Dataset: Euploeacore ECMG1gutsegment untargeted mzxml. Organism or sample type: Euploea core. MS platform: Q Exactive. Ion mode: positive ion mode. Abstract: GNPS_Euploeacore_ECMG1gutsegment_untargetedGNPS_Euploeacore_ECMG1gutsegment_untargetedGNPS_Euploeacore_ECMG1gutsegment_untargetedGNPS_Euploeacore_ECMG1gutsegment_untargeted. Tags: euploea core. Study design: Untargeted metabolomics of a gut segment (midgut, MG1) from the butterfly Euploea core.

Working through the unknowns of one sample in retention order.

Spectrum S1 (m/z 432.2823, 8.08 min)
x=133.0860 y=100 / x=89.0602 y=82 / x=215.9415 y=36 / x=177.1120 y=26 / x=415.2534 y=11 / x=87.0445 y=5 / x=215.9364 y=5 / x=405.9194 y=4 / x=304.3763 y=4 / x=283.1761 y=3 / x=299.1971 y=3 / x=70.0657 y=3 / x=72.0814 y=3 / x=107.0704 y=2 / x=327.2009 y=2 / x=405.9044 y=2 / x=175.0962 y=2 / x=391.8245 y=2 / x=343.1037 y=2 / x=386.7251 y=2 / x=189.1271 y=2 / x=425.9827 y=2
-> Likely Nonaethylene glycol, OCCOCCOCCOCCOCCOCCOCCOCCOCCO (C18H38O10, [M+NH4]+). Class: Organooxygen compounds. Confidence 0.84.
Ranked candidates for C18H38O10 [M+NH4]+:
  Nonaethylene glycol, OCCOCCOCCOCCOCCOCCOCCOCCOCCO 0.84
  not listed 0.16
Peaks:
  m/z 87.0445 C4H7O2+
  m/z 89.0602 C4H9O2+ (*CCOCCO)
  m/z 133.0860 C6H13O3+ (*CCOCCOCCO)
  m/z 177.1120 C8H17O4+ (*CCOCCOCCOCCO)
  m/z 415.2534 C18H39O10+ loss of NH3

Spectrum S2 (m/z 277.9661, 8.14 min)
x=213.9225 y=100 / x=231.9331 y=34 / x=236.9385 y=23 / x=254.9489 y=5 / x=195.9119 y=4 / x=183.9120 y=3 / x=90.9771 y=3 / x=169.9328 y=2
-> Reads as inorganic or metal-containing ion. Confidence 0.80.

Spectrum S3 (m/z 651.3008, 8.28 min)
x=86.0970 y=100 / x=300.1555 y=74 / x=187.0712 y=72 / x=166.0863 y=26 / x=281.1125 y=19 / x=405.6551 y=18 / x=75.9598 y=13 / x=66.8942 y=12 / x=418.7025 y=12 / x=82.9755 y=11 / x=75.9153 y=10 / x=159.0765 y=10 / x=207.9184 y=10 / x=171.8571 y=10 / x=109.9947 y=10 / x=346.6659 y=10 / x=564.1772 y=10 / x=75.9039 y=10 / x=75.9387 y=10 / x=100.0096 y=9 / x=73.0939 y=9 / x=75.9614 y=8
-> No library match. No confident formula. Small ions: 159.0765 C6H11N2O3+, 86.0970 C5H12N+. Often a marker: 86.0970 (leucine or isoleucine immonium); isomers are possible.

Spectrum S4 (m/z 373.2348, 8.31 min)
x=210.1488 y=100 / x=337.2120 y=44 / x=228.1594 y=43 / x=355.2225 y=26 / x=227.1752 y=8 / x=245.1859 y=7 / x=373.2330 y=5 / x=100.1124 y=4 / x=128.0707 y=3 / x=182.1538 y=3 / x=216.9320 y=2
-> [M+H]+ of C18H32N2O6; best candidate, uncertain: O=C(O)CCCCC(=O)NCCCCCCNC(=O)CCCCC(=O)O. Confidence 0.68.
Ranked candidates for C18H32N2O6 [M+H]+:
  O=C(O)CCCCC(=O)NCCCCCCNC(=O)CCCCC(=O)O 0.68
  CC1(C)OC(=O)N(CCCCCCN2C(=O)OC(C)(C)C2(C)O)C1(C)O 0.04
  not listed 0.28
Peaks:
  m/z 210.1488 C12H20NO2+
  m/z 227.1752 C12H23N2O2+
  m/z 228.1594 C12H22NO3+
  m/z 245.1859 C12H25N2O3+
  m/z 337.2120 C18H29N2O4+ loss of 2 H2O
  m/z 355.2225 C18H31N2O5+ loss of H2O
  m/z 373.2330 C18H33N2O6+ precursor

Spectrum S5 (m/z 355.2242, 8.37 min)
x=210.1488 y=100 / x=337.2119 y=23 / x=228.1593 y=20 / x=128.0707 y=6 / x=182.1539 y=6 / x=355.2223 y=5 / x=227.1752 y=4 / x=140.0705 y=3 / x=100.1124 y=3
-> Likely formula C18H30N2O5 ([M+H]+, ion C18H31N2O5+). Confidence 0.70.
Peaks:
  m/z 128.0707 C6H10NO2+
  m/z 182.1539 C11H20NO+
  m/z 210.1488 C12H20NO2+
  m/z 227.1752 C12H23N2O2+
  m/z 228.1593 C12H22NO3+
  m/z 337.2119 C18H29N2O4+ loss of H2O
  m/z 355.2223 C18H31N2O5+ precursor

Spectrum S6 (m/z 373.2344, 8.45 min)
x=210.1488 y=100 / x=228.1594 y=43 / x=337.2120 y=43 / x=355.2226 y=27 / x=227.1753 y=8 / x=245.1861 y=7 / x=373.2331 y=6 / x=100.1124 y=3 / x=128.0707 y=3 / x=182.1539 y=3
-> [M+H]+ of C18H32N2O6; best candidate, uncertain: O=C(O)CCCCC(=O)NCCCCCCNC(=O)CCCCC(=O)O. Confidence 0.68.
Ranked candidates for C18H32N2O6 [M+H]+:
  O=C(O)CCCCC(=O)NCCCCCCNC(=O)CCCCC(=O)O 0.68
  CC1(C)OC(=O)N(CCCCCCN2C(=O)OC(C)(C)C2(C)O)C1(C)O 0.04
  not listed 0.28
Peaks:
  m/z 210.1488 C12H20NO2+
  m/z 227.1753 C12H23N2O2+
  m/z 228.1594 C12H22NO3+
  m/z 245.1861 C12H25N2O3+
  m/z 337.2120 C18H29N2O4+ loss of 2 H2O
  m/z 355.2226 C18H31N2O5+ loss of H2O
  m/z 373.2331 C18H33N2O6+ precursor

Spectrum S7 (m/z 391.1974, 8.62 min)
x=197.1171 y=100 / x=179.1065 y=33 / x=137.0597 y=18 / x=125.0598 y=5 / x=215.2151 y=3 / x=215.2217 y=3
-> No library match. Tentative formulas, best first: C18H31O9+ (score 0.76, explains 88%); C19H27N4O5+ (score 0.15, explains 88%); C19H35O4S2+ (score 0.08, explains 88%). If C18H31O9+: assigned ions: 197.1171 C11H17O3+, 179.1065 C11H15O2+, 137.0597 C8H9O2+, 125.0598 C7H9O2+.

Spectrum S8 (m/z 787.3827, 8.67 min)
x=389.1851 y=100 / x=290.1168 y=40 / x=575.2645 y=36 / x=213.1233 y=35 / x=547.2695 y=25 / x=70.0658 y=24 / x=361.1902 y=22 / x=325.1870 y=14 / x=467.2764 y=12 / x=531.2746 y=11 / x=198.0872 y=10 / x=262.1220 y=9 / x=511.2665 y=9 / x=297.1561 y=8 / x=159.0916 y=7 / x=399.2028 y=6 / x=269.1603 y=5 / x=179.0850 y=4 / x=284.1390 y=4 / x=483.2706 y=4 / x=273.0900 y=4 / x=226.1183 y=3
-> Best ion formula, uncertain: C37H55N8O9S+. Confidence 0.58.
Peaks:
  m/z 70.0658 C4H8N+
  m/z 159.0916 C10H11N2+
  m/z 198.0872 C8H12N3O3+
